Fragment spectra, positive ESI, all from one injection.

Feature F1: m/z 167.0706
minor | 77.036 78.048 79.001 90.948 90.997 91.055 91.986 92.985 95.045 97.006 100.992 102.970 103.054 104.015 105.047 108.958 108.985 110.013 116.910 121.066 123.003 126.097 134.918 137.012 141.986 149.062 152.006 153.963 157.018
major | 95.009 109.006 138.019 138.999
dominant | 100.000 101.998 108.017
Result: Mass differences fit CH2O2 to 121.066, CH2O2 + H2O to 103.054. Ion formula probably C9H11O3+. Much of the strong signal is not assigned to this ion. Retention 1.9 min.

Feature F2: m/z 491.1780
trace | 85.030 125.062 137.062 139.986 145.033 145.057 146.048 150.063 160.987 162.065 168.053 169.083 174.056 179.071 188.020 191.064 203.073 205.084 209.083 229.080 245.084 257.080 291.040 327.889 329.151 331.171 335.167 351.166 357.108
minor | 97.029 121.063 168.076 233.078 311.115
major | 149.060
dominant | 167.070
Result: Mass differences fit C12H20O10 to 167.070. Likely formula C21H30O13 ([M+H]+, ion C21H31O13+). Retention 1.9 min.
Chance of each structure for C21H30O13 [M+H]+: COc1cc(C(C)=O)ccc1OC1OC(CO)C(O)C(OC2OC(CO)C(O)C(O)C2O)C1O 0.04; CC(=O)c1c(C)cc(O)cc1OC1OC(CO)C(OC2OC(CO)C(O)C(O)C2O)C(O)C1O (in silico) 0.04; COc1cc(C(C)=O)ccc1OC1OC(CO)C(OC2OC(CO)C(O)C(O)C2O)C(O)C1O 0.04; COc1cc(C(C)=O)ccc1OC1OC(CO)C(O)C(O)C1OC1OC(CO)C(O)C(O)C1O 0.03; none of these 0.85

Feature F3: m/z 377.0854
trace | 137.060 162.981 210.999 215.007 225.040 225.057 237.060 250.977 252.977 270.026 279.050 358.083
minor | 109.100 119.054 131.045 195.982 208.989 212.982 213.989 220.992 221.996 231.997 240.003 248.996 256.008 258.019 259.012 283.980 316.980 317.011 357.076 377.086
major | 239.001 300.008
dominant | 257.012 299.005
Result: Ion formula C16H18NaO9+; adduct and structure open. This ion alone may not settle the call. Much of the strong signal is not assigned to this ion. Retention 2.0 min.

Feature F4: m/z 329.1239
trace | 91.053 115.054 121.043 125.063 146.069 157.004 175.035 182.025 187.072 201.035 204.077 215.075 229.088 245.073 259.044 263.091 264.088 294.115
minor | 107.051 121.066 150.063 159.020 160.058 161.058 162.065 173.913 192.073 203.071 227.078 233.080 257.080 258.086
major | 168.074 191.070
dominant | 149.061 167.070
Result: Mass differences fit C6H10O5 to 167.070, C6H12O6 to 149.061. Likely formula C15H20O8 ([M+H]+, ion C15H21O8+). Retention 2.0 min.
Chance of each structure for C15H20O8 [M+H]+: CC(=O)c1c(C)cc(OC2OC(CO)C(O)C(O)C2O)cc1O 0.09; Paeonoside, COc1ccc(C(C)=O)c(OC2OC(CO)C(O)C(O)C2O)c1 0.06; none of these 0.85

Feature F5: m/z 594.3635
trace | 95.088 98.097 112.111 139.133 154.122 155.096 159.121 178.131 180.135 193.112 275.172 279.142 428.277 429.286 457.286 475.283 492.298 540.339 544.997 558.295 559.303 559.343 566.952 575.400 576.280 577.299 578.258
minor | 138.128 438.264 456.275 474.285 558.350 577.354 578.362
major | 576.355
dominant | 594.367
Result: Mass differences fit H2O to 576.355. Likely formula C32H51NO9 ([M+H]+, ion C32H52NO9+). Retention 2.3 min.
Chance of each structure for C32H51NO9 [M+H]+: CC1CCC2N(C1)CC1C3(O)CC45OC6(O)C(OC(=O)C(C)(C)C)CCC4(C)C6CCC5C3(O)CC(O)C1(O)C2(C)O 0.20; Protoveratridine, CCC(C)C(=O)OC1CCC2(C)C3CC(O)C4C5(O)C(O)C(O)C6C(CN7CC(C)CCC7C6(C)O)C5CC42OC13O 0.17; CCC(C)C(=O)OC12C(O)C(O)C3C(CN4CC(C)CCC4C3(C)O)C1CC13OC4(O)C(O)CCC1(C)C4CC(O)C23 0.04; Verussurinine, CCC(C)C(=O)OC1C2C(CN3CC(C)CCC3C2(C)O)C2CC34OC5(O)C(O)CCC3(C)C5CC(O)C4C2(O)C1O 0.03; none of these 0.56

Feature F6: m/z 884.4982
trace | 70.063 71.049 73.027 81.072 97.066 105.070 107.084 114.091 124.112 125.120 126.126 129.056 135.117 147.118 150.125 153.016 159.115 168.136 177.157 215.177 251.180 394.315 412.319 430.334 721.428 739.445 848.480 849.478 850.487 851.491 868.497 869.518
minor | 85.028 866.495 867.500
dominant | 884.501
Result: Mass differences fit 2 H2O to 848.480. Ion formula probably C45H74NO16+. Retention 2.3 min.
Chance of each structure for C45H73NO16 [M+H]+: CC1CNC2(OC3CC4C5CC=C6CC(OC7OC(CO)C(OC8OC(C)C(O)C(O)C8O)C(O)C7OC7OC(C)C(O)C(O)C7O)CCC6(C)C5CCC4(C)C3C2C)C(O)C1 0.07; CC1CNC2(OC3CC4C5CC=C6CC(OC7OC(CO)C(OC8OC(C)C(O)C(O)C8OC8OC(C)C(O)C(O)C8O)C(O)C7O)CCC6(C)C5CCC4(C)C3C2C)C(O)C1 0.04; none of these 0.89

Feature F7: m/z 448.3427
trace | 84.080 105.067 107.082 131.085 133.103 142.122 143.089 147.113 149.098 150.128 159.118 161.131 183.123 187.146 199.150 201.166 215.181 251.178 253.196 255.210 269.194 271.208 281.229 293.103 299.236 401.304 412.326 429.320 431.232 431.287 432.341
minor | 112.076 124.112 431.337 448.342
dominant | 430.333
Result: Mass differences fit H2O to 430.333. Ion formula C27H46NO4+; adduct and structure open. A better scan would help confirm this. Retention 2.5 min.

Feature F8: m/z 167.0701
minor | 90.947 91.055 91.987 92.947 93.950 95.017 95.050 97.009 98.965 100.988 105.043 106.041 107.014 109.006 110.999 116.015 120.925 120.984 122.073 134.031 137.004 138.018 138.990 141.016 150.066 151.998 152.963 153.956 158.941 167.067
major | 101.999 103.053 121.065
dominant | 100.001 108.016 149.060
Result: Mass differences fit H2O to 149.060, CH2O2 to 121.065, CH2O2 + H2O to 103.053. Ion formula C9H11O3+; adduct and structure open. Much of the strong signal is not assigned to this ion. Retention 2.5 min.

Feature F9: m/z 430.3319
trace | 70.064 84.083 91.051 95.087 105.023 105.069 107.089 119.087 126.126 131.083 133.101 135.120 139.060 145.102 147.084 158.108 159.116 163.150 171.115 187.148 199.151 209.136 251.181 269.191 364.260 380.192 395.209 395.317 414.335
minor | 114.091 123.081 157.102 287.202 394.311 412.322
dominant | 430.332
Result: Mass differences fit H2O to 412.322, 2 H2O to 394.311. Ion formula probably C27H44NO3+. Retention 2.8 min.

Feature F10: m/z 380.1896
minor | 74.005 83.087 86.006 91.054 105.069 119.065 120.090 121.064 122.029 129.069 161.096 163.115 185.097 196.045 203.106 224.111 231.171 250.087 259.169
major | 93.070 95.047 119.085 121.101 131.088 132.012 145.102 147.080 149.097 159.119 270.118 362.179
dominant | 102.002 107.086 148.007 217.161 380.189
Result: Mass differences fit H2O to 362.179. Ion formula probably C20H30NO4S+. Retention 2.8 min.

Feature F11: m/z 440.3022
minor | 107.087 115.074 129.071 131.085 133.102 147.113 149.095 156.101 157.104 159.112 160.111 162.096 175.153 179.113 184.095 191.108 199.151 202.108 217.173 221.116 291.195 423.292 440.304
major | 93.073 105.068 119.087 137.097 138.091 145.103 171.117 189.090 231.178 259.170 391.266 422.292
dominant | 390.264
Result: Mass differences fit H2O to 422.292. Ion formula probably C24H42NO6+. Retention 3.0 min.

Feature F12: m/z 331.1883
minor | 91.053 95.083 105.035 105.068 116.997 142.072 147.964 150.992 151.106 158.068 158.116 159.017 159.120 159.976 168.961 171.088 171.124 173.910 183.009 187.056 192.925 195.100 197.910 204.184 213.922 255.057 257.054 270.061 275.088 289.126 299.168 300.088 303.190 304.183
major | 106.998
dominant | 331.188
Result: Ion formula probably C18H28NaO4+. Much of the strong signal is not assigned to this ion. Retention 3.2 min.

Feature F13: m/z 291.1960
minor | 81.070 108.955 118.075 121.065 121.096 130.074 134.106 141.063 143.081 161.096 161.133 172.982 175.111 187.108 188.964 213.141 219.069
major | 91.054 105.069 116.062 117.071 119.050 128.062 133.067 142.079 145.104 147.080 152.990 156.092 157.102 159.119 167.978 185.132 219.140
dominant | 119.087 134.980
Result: Ion formula probably C18H27O3+. Retention 3.8 min.

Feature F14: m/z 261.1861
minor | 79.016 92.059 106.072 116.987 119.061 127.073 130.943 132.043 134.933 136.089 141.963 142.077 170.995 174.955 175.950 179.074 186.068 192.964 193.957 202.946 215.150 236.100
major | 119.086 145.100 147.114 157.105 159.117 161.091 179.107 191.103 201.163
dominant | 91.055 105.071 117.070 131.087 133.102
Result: Mass differences fit C2H4O2 to 201.163. Ion formula probably C17H25O2+. Retention 4.2 min.

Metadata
Instrument: Maxis II HD Bruker q-TOF
Study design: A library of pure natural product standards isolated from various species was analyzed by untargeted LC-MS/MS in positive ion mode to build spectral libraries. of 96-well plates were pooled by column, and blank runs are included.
Run type: standard
Project: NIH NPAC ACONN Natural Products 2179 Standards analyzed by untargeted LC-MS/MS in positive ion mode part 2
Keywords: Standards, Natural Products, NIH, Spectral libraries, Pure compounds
